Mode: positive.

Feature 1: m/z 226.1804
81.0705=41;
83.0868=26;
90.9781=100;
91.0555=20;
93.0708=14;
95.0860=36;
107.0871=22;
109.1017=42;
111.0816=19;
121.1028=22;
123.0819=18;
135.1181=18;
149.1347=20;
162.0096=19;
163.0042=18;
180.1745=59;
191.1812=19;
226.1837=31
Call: Tentative composition C13H24NO2+. Eluted at 4.8 min.

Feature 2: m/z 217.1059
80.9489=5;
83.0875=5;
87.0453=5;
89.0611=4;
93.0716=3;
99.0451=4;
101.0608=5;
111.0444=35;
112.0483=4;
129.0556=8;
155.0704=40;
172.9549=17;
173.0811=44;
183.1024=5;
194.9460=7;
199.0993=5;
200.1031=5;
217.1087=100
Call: Candidate ion formulas, none certain: C10H17O5+ (score 0.34, explains 57%). Eluted at 4.5 min.

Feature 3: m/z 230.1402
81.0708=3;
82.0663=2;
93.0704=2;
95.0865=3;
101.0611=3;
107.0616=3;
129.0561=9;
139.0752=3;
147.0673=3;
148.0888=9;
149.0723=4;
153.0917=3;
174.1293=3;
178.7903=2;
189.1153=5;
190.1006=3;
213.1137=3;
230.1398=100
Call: Tentative composition C12H16N5+. This spectrum alone may not be enough to confirm it. Eluted at 4.6 min.

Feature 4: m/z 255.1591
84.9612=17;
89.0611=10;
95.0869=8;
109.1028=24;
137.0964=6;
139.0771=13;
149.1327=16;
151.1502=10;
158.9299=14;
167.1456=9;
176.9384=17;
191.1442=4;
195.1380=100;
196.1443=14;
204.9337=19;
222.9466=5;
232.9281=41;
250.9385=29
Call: Ion formula C14H23O4+; adduct and structure open. A better scan would help confirm this. Some main peaks are unassigned, so the spectrum may be mixed. Eluted at 4.2 min.

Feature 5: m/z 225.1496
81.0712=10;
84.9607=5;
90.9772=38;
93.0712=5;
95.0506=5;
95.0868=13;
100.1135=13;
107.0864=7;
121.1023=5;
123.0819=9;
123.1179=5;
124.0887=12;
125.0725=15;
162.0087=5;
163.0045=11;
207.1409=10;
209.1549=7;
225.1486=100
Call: Tentative composition C13H21O3+. This spectrum alone may not be enough to confirm it. Eluted at 4.2 min.

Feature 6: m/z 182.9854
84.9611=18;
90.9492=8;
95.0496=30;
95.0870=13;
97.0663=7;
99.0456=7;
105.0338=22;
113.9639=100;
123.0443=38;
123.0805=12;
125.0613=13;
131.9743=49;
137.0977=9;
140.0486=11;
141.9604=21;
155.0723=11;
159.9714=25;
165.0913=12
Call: Likely iron adduct ion: FeC5H7N2O2+. Eluted at 4.7 min.

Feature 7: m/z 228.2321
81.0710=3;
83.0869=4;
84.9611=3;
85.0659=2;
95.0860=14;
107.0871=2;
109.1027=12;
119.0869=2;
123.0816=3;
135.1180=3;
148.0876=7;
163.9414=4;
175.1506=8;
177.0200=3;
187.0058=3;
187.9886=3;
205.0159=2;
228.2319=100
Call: Tentative composition C14H30NO+. Eluted at 4.6 min.

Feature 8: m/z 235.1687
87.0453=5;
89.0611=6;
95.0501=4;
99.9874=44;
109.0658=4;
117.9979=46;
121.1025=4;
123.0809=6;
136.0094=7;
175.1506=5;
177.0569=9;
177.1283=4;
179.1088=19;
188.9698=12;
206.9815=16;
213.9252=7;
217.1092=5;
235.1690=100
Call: Tentative composition C15H23O2+. A better scan would help confirm this. Eluted at 4.9 min.

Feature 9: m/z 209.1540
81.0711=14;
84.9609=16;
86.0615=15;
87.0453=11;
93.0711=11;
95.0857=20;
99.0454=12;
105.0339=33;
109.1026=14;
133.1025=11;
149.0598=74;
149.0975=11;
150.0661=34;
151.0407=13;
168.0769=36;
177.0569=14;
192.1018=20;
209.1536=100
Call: Ion formula C13H21O2+; adduct and structure open. A better scan would help confirm this. Eluted at 4.6 min.

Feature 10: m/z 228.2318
81.0705=17 C6H9+;
83.0869=14;
84.9609=3;
93.0711=4 C7H9+;
95.0861=31 C7H11+;
97.0660=4 C6H9O+;
97.1024=4 C7H13+;
109.1014=23 C8H13+;
111.0814=3 C7H11O+;
119.0867=4;
133.1024=5;
148.0886=4;
175.1507=13;
177.0203=4;
187.0043=3;
193.1606=5;
212.0668=5;
228.2320=100 C14H30NO+ precursor
Call: Tentative composition C14H30NO+. Eluted at 4.2 min.

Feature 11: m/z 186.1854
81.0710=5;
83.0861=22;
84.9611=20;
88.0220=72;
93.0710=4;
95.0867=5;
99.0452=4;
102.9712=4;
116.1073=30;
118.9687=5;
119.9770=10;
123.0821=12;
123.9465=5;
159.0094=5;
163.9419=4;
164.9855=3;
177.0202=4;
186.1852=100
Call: Tentative composition C11H24NO+. Eluted at 4.9 min.

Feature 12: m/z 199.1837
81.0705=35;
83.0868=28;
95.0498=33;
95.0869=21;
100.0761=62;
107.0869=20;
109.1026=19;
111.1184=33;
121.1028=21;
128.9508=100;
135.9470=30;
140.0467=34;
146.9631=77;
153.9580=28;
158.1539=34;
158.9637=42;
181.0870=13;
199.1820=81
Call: Unknown. Eluted at 4.4 min.

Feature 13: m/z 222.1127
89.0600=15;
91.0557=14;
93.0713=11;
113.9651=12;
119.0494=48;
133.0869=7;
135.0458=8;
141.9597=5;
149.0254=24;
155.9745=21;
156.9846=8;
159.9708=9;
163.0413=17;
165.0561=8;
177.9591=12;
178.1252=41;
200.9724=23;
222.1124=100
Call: Tentative composition C12H16NO3+. Eluted at 4.6 min.

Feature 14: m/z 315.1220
102.0926=3;
105.0338=19 C7H5O+;
149.0597=100 C9H9O2+;
150.0651=13
Call: [M+H]+ of C18H18O5; probably Diethylene glycol dibenzoate, O=C(OCCOCCOC(=O)c1ccccc1)c1ccccc1 or a near isomer. Eluted at 4.4 min.
Chance of each structure for C18H18O5 [M+H]+: Diethylene glycol dibenzoate, O=C(OCCOCCOC(=O)c1ccccc1)c1ccccc1, p=42%; not listed, p=58%

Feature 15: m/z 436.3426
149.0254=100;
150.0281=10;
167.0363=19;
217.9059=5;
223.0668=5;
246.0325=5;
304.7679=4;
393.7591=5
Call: Tentative composition C26H46NO4+. A better scan would help confirm this. Eluted at 4.9 min.

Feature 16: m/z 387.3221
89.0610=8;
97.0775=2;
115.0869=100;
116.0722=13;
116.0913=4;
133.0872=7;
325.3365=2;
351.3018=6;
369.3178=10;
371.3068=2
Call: Candidate ion formulas, none certain: C21H43N2O4+ (score 0.52, explains 47%). If right, neutral C21H42N2O4, [M+H]+. Under C21H43N2O4+: assigned ions: 351.3018 C21H39N2O2+, 115.0869 C5H11N2O+. Eluted at 4.8 min.

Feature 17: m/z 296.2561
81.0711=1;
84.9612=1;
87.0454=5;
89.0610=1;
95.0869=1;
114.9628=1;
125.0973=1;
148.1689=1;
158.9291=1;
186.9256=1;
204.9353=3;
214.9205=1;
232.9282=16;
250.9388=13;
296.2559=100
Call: Reads as inorganic or metal-containing ion. A better scan would help confirm this. Eluted at 4.4 min.

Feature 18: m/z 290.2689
86.0610=1;
88.0761=7 C4H10NO+;
118.0877=4;
122.0814=8 C4H12NO3+;
242.2476=36 C15H32NO+ loss of CH4O2;
243.2509=8;
272.2627=2;
290.2687=100 C16H36NO3+ precursor
Call: C16H36NO3+; most likely C16H35NO3 as [M+H]+. No structure assigned. Likely class: Organonitrogen compounds. Eluted at 4.5 min.
Chance of each structure for C16H35NO3 [M+H]+: N,N-bis(2-hydroxyethyl)dodecan-1-amine oxide, CCCCCCCCCCCC[N+]([O-])(CCO)CCO, p=46%; not listed, p=54%

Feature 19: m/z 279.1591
80.9487=6;
82.9462=3;
83.0226=2;
84.9609=3;
90.9774=2;
123.0817=3;
149.0233=100 C8H5O3+;
150.0287=12;
219.0591=2;
274.7807=2;
279.1623=4 C16H23O4+ precursor
Call: Tentative composition C16H23O4+. This spectrum alone may not be enough to confirm it. Eluted at 4.4 min.
Chance of each structure for C16H22O4 [M+H]+: Dibutyl phthalate, CCCCOC(=O)c1ccccc1C(=O)OCCCC, p=16%; Octyl hydrogen phthalate, CCCCCCCCOC(=O)c1ccccc1C(=O)O, p=3%; Diisobutyl phthalate, CC(C)COC(=O)c1ccccc1C(=O)OCC(C)C, p=3%; not listed, p=78%

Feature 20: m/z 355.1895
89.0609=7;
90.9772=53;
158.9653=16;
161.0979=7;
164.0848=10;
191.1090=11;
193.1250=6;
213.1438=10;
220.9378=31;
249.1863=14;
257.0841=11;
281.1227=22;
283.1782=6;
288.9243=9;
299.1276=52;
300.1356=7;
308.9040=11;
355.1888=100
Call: Losses from the precursor: C4H8 to 299.1276. By mass alone: 89.0609 C4H9O2+. Eluted at 4.9 min.

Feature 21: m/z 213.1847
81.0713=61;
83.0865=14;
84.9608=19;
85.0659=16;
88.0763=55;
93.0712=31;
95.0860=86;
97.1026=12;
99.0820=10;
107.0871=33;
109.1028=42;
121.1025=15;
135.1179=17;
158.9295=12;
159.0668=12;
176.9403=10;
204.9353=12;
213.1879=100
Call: By mass alone: 95.0860 C7H11+, 85.0659 C5H9O+, 83.0865 C6H11+. Eluted at 4.9 min.

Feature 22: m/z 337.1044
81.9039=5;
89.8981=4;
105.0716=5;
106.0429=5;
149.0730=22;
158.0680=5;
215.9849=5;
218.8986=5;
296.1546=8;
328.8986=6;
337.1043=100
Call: Ion formula C18H18NaO5+; adduct and structure open. This ion alone may not settle the call. Eluted at 4.2 min.

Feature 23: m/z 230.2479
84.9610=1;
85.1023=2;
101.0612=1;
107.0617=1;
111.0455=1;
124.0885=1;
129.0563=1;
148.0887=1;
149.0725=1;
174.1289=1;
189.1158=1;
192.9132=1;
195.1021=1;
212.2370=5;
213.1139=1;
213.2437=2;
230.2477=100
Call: Ion formula C14H32NO+; adduct and structure open. Eluted at 4.4 min.

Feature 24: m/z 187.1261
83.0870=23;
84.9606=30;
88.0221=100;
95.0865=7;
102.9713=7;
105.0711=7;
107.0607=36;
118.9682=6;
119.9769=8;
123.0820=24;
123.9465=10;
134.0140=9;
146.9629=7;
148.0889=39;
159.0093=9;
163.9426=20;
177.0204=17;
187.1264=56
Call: Tentative composition C9H19N2S+. Eluted at 4.4 min.

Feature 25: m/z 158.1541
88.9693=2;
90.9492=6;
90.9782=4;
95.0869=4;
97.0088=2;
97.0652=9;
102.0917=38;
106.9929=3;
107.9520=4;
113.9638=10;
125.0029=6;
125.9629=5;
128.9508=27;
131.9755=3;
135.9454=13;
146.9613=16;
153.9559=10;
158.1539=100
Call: Tentative composition C9H20NO+. Eluted at 4.5 min.

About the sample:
Organism: Homo sapiens
Mass spectrometer: Q Exactive
Preparation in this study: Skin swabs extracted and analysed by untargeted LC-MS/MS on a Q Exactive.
Material: skin swab
Project: MS Person Group 2
Keywords: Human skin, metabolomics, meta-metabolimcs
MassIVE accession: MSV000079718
